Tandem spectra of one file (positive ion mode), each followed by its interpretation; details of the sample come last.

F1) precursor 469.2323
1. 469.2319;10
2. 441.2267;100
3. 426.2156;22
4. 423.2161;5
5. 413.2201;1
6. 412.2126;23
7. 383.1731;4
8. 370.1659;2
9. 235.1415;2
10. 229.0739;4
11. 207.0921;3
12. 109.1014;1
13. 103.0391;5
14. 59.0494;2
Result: The ion is C25H30N6NaO2+. RT 992 s.

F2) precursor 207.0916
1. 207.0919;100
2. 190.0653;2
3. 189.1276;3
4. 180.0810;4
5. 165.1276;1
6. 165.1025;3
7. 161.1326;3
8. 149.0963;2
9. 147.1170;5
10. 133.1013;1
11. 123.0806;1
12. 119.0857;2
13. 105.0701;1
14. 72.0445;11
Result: Tentative composition C14H11N2+. This spectrum alone may not be enough to confirm it. RT 992 s.

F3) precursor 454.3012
1. 189.1123;1
2. 175.1331;1
3. 131.0704;100 = C6H11O3+
4. 117.0911;4 = C6H13O2+
5. 115.0755;12 = C6H11O2+
6. 103.0755;20 = C5H11O2+
7. 97.0649;2
8. 85.0649;2
9. 59.0494;65 = C3H7O+
10. 57.0338;2
Result: Tentative composition C21H44NO9+. Confidence 0.64. RT 992 s.

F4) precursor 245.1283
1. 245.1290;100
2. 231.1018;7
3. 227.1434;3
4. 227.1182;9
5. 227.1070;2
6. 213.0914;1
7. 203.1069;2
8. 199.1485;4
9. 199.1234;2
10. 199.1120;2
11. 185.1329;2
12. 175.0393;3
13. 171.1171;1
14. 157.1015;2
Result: Precursor loses H2O to 227.1182, CH2O2 to 199.1234. By mass alone: 171.1171 C13H15+, 157.1015 C12H13+. No formula scored well. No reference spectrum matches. RT 992 s.

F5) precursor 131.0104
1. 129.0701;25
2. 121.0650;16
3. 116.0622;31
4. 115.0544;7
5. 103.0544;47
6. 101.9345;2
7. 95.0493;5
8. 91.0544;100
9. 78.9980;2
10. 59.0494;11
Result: Reads as inorganic or metal-containing ion. A better scan would help confirm this. Confidence 0.78. RT 997 s.

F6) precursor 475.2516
1. 475.2536;66 = C21H40NaO10+ (precursor)
2. 443.2640;2
3. 417.2468;1
4. 403.2308;100 = C18H36NaO8+ loss of C3H4O2
5. 331.2093;15 = C15H32NaO6+
Result: Tentative composition C21H40NaO10+. Confidence 0.56. RT 995 s.
Ranked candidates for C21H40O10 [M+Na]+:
  CCCCCC(=O)OCCOCCOCCOCCOCCOCCOCCC(=O)O 10%
  C=CC(=O)OCCOCCOCCOCCOCCOCCOCCOCCOCC 4%
  something else 86%

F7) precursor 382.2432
1. 364.1555;30
2. 301.1805;8
3. 183.0809;16 = C13H11O+
4. 173.1174;23 = C9H17O3+
5. 155.1069;45 = C9H15O2+
6. 147.1018;8 = C7H15O3+
7. 133.0861;18 = C6H13O3+
8. 117.0548;19 = C5H9O3+
9. 115.0756;100 = C6H11O2+
10. 103.0392;10 = C4H7O3+
11. 95.0858;9 = C7H11+
12. 87.0808;8 = C5H11O+
13. 69.0701;87 = C5H9+
14. 59.0494;23 = C3H7O+
Result: Ion C17H36NO8+, likely [M+NH4]+ of C17H32O8; structure open. A better scan would help confirm this. Confidence 0.80. RT 993 s.

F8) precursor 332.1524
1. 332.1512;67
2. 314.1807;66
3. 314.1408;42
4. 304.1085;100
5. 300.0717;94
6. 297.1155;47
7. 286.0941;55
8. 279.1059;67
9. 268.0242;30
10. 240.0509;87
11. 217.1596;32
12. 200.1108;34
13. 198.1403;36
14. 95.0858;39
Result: Precursor loses H2O + NH3 to 297.1155, C5H8O4 to 200.1108. By mass alone: 95.0858 C7H11+. No formula scored well. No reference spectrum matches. RT 998 s.

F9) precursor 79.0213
1. 79.0213;100 = C2H7OS+ (precursor)
2. 63.9979;62
3. 62.9901;2
4. 62.0187;5
5. 61.0109;22 = C2H5S+ loss of H2O
Result: Best structure, with high confidence: Dimethyl sulfoxide, C[S+](C)[O-] (C2H6OS, [M+H]+). Confidence 0.90. RT 994 s.
Ranked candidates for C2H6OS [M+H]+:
  Dimethyl sulfoxide, C[S+](C)[O-] 90%
  something else 10%

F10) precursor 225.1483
1. 225.1491;100 = C13H21O3+ (precursor)
2. 207.1383;67 = C13H19O2+ loss of H2O
3. 207.1170;39
4. 197.1330;35
5. 197.0964;31
6. 183.1172;56
7. 169.1015;57
8. 165.1276;52 = C11H17O+ loss of C2H4O2
9. 165.0913;29 = C10H13O2+ loss of C3H8O
10. 147.1171;35 = C11H15+ loss of C2H6O3
11. 144.0937;37 = C11H12+•
12. 133.1014;29 = C10H13+ loss of C3H8O3
13. 99.0443;36 = C5H7O2+
14. 95.0858;28 = C7H11+
Result: Ion C13H21O3+, likely [M+H]+ of C13H20O3; structure open. Confidence 0.78. RT 996 s.

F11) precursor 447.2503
1. 447.2557;5 = C25H31N6O2+ (precursor)
2. 291.1494;3
3. 267.1241;3
4. 235.0980;58 = C14H11N4+
5. 207.0919;18 = C14H11N2+
6. 196.1335;19 = C11H18NO2+
7. 190.0653;2
8. 180.0810;2
9. 168.1385;84 = C10H18NO+
10. 85.0648;1
11. 84.0809;100 = C5H10N+
Result: Likely CCCCC(=O)NC1(C(=O)NCc2ccc(-c3ccccc3-c3nn[nH]n3)cc2)CCCC1 (C25H30N6O2, [M+H]+). Class: Benzene and substituted derivatives. Confidence 0.76. RT 991 s.
Ranked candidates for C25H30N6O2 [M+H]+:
  CCCCC(=O)NC1(C(=O)NCc2ccc(-c3ccccc3-c3nn[nH]n3)cc2)CCCC1 76%
  something else 24%

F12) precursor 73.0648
1. 73.0649;51 = C4H9O+ (precursor)
2. 58.0416;4
3. 55.0545;100 = C4H7+ loss of H2O
4. 53.0389;4
5. 53.0025;2
Result: Ion C4H9O+, likely [M+H]+ of C4H8O; structure open. Confidence 0.95. RT 990 s.
Ranked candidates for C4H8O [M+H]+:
  Butanone, CCC(C)=O 47%
  2-methylpropanal, CC(C)C=O 11%
  something else 42%

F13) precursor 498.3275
1. 426.2166;1
2. 175.0968;3
3. 155.1068;2
4. 131.0705;7 = C6H11O3+
5. 117.0911;2
6. 117.0548;100 = C5H9O3+
7. 115.0756;17 = C6H11O2+
8. 103.0755;2
9. 101.0599;2
10. 97.0651;3
11. 89.0599;2
12. 77.0598;2
13. 59.0494;58 = C3H7O+
14. 57.0338;2
Result: Tentative composition C23H48NO10+. Confidence 0.66. RT 997 s.

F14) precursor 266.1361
1. 266.1365;100 = C12H21NNaO4+ (precursor)
2. 248.1637;2
3. 220.1698;1
4. 210.0741;1
5. 192.0634;2 = C8H11NNaO3+ loss of C4H10O
6. 183.0631;2 = C7H12NaO4+ loss of C5H9N
7. 166.0841;36 = C7H13NNaO2+
8. 148.0735;13 = C7H11NNaO+
9. 141.0524;5 = C5H10NaO3+
10. 106.0629;7 = C5H9NNa+
11. 83.0105;2 = C2H4NaO2+
Result: [M+Na]+ of C12H21NO4; a weak lead is Icaridin acid, CCC(C)OC(=O)N1CCCCC1CC(=O)O or something close to it. Confidence 0.58. RT 998 s.

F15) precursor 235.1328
1. 235.1331;100 = C14H19O3+ (precursor)
2. 217.1589;40
3. 217.1229;33 = C14H17O2+ loss of H2O
4. 207.0919;34
5. 206.0841;23
6. 190.0654;40
7. 189.1277;52 = C13H17O+ loss of CH2O2
8. 189.0913;23 = C12H13O2+ loss of C2H6O
9. 180.0811;43
10. 175.1484;38
11. 175.1120;43 = C12H15O+ loss of C2H4O2
12. 161.1327;23 = C12H17+ loss of C2H2O3
13. 147.1170;28 = C11H15+ loss of C3H4O3
14. 133.1014;24 = C10H13+
Result: Ion C14H19O3+, likely [M+H]+ of C14H18O3; structure open. Confidence 0.78. RT 993 s.

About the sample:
Mass spectrometer: Q Exactive HF
Study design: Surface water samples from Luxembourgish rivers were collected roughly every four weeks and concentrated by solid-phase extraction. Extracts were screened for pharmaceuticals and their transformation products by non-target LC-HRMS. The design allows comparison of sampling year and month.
Method: LC-HRMS Q Exactive HF, positive mode
Material: river surface water
Extract: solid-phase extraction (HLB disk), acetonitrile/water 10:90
Setting: river, Luxembourg monitoring
Title: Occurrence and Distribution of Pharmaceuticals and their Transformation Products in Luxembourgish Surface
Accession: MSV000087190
